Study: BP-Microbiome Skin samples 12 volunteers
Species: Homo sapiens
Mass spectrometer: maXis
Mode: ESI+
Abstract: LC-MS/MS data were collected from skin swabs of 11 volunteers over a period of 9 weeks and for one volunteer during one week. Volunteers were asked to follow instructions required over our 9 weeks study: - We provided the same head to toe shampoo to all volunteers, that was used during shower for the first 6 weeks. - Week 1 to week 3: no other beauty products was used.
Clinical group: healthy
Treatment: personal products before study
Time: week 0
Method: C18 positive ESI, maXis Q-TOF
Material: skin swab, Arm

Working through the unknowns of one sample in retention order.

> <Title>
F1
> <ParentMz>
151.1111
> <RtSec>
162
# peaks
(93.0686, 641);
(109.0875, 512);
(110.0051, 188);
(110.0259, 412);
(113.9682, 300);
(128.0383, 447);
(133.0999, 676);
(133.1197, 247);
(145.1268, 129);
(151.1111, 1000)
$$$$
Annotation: Ion formula probably C10H15O+.

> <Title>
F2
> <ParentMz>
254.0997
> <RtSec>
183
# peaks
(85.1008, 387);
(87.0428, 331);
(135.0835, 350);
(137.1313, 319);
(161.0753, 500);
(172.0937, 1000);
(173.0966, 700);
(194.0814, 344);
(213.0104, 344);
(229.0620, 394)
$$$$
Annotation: Fragments with one fitting formula: 87.0428 C4H7O2+, 85.1008 C6H13+.

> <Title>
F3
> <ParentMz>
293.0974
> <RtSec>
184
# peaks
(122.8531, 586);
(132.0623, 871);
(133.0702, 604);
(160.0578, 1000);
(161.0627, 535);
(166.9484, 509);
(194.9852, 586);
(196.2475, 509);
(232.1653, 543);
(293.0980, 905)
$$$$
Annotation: Ion formula probably C10H17N2O8+. This scan alone may not settle the call. Much of the strong signal is not assigned to this ion.

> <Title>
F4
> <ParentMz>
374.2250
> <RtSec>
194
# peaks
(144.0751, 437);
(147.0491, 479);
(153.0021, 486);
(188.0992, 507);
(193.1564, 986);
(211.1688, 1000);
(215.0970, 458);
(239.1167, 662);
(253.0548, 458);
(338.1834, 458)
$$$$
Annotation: Ion formula probably C19H33O7+. What was isolated is the M+1 isotope of that ion.

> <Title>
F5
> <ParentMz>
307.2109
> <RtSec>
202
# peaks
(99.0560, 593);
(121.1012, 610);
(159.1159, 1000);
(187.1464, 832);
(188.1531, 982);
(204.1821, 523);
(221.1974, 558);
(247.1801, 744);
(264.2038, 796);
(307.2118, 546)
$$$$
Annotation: Mass differences fit HNCO to 264.2038. Fragments with one fitting formula: 121.1012 C9H13+, 99.0560 C4H7N2O+. Formula candidates: C16H27N4O2+ (57% of fragment height).

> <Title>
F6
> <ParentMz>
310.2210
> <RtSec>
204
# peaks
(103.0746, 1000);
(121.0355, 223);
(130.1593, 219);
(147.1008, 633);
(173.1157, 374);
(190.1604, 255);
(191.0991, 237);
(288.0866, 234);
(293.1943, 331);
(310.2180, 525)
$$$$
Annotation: Mass differences fit NH3 to 293.1943, C6H12O6 to 130.1593. Fragments with one fitting formula: 130.1593 C8H20N+. Formula candidates: C14H32NO6+ (41% of fragment height).

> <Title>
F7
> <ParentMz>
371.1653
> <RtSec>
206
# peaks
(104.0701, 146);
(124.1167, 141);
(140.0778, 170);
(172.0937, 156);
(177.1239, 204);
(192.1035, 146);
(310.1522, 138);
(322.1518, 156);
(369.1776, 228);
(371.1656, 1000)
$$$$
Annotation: Fragments with one fitting formula: 104.0701 C4H10NO2+.

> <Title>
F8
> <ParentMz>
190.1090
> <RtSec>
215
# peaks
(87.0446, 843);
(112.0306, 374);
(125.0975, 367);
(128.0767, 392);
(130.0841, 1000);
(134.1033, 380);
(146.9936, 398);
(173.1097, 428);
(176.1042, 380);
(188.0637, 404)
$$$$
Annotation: Ion formula probably C8H16NO4+. This scan alone may not settle the call. Much of the strong signal is not assigned to this ion.

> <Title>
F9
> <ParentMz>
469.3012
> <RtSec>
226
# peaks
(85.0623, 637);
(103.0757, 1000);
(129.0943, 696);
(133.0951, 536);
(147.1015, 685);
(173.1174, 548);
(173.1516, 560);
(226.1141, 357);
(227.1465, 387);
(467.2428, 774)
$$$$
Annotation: Ion formula probably C22H45O10+. Much of the strong signal is not assigned to this ion.

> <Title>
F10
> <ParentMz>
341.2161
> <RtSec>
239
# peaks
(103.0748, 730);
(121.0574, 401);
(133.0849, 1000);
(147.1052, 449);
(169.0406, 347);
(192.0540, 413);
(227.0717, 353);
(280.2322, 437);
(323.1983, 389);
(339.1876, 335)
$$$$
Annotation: Ion formula probably C15H33O8+. Much of the strong signal is not assigned to this ion.

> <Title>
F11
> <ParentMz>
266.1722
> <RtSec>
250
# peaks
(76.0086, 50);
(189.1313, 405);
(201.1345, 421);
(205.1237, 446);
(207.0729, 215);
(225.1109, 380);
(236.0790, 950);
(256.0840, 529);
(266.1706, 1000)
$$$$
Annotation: Ion formula C13H25NNaO3+; adduct and structure open. Another ion of the same compound would help confirm this. Much of the strong signal is not assigned to this ion.

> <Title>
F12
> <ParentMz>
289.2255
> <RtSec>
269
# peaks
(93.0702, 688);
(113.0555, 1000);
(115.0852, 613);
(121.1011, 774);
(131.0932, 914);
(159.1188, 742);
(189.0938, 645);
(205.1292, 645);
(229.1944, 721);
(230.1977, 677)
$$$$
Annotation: Fragments with one fitting formula: 121.1011 C9H13+, 115.0852 C5H11N2O+, 93.0702 C7H9+.

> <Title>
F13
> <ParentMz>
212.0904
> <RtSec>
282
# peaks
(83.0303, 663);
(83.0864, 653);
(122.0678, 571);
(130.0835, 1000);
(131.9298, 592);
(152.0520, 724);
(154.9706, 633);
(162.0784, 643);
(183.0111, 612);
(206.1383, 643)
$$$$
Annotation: Ion formula probably C8H15NNaO4+. Another ion of the same compound would help confirm this. Much of the strong signal is not assigned to this ion.

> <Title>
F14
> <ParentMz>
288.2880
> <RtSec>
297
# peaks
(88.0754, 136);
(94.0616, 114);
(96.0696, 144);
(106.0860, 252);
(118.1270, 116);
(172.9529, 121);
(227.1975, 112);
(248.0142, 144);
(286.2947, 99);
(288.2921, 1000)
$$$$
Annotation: Fragments with one fitting formula: 106.0860 C4H12NO2+, 88.0754 C4H10NO+.

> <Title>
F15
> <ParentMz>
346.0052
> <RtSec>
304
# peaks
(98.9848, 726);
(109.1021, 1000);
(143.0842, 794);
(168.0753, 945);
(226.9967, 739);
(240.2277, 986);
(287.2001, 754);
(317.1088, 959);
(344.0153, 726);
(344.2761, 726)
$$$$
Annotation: Fragments with one fitting formula: 109.1021 C8H13+.

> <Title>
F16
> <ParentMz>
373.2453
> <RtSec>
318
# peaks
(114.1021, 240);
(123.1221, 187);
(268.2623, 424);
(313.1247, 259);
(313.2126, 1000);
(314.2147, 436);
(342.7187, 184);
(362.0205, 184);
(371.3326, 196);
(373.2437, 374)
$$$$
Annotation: Unassigned.

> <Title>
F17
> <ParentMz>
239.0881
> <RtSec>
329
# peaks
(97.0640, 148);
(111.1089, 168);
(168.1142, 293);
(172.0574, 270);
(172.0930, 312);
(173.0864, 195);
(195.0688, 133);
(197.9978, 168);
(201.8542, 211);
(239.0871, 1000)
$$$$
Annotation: Ion formula probably C6H12N6NaO3+. Another ion of the same compound would help confirm this.

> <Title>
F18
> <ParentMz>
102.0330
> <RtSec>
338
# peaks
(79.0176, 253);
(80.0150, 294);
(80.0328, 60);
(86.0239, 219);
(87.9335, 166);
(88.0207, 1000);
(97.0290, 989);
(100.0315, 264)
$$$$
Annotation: Not annotated.

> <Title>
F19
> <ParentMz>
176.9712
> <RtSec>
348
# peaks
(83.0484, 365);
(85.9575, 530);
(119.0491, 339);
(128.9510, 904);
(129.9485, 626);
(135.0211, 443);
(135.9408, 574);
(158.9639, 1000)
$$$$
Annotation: Ion formula probably CH7O6P2+.

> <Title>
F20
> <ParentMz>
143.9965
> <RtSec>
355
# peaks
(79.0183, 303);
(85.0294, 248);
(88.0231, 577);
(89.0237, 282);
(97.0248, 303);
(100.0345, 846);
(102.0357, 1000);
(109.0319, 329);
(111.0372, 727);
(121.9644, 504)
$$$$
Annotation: Fragments with one fitting formula: 79.0183 C5H3O+.

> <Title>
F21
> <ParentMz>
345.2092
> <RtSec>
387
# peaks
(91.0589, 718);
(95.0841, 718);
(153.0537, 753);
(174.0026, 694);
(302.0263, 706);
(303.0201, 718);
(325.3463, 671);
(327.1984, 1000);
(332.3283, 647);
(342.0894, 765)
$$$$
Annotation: Mass differences fit H2O to 327.1984.

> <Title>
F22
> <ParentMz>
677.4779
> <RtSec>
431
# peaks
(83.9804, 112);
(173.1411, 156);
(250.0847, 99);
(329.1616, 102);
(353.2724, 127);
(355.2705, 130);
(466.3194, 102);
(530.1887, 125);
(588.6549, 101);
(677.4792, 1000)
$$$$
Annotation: Ion formula probably C34H70NaO11+. Another ion of the same compound would help confirm this.

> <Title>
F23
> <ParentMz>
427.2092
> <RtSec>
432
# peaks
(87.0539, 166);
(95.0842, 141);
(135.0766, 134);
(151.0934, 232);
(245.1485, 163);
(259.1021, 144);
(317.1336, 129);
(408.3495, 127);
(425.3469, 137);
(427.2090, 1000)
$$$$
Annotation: Fragments with one fitting formula: 87.0539 C3H7N2O+.

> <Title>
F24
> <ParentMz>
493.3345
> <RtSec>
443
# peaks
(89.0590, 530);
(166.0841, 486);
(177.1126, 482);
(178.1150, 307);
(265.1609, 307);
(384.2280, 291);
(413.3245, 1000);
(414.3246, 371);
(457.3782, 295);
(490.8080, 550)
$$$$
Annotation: Fragments with one fitting formula: 89.0590 C4H9O2+. Possible markers: 89.0590 (polyethylene glycol unit).

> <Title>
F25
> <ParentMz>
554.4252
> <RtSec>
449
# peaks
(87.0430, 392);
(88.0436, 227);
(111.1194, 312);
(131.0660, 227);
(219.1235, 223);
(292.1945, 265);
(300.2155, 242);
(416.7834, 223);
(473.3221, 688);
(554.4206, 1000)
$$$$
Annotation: Fragments with one fitting formula: 87.0430 C4H7O2+.

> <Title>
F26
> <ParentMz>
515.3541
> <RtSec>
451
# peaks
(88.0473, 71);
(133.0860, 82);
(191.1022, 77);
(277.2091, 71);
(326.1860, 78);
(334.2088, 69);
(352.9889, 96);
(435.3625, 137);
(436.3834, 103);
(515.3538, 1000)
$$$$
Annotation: No confident match or formula.

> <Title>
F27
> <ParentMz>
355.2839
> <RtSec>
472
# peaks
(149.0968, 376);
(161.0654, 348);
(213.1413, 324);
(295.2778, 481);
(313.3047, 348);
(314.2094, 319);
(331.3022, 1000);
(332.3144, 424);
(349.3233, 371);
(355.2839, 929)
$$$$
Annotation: Fragments with one fitting formula: 149.0968 C10H13O+.

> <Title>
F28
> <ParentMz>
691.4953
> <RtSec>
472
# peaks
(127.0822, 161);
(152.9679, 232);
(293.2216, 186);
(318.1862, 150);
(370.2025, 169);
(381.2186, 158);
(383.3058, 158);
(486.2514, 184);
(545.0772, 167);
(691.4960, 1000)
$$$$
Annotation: Ion formula probably C35H72NaO11+. Another ion of the same compound would help confirm this.

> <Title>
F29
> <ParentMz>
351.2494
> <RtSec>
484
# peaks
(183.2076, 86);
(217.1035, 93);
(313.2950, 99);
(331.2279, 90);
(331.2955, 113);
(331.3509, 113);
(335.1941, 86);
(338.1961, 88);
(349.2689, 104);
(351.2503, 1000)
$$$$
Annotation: No confident match or formula.

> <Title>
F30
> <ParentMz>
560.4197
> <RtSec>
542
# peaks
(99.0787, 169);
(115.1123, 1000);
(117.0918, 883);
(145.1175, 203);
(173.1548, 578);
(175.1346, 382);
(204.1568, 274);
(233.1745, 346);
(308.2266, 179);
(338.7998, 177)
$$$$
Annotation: Fragments with one fitting formula: 173.1548 C10H21O2+, 117.0918 C6H13O2+.

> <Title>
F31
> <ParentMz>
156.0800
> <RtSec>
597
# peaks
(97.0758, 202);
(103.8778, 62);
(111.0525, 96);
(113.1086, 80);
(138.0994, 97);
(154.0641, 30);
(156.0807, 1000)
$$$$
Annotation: Unassigned.
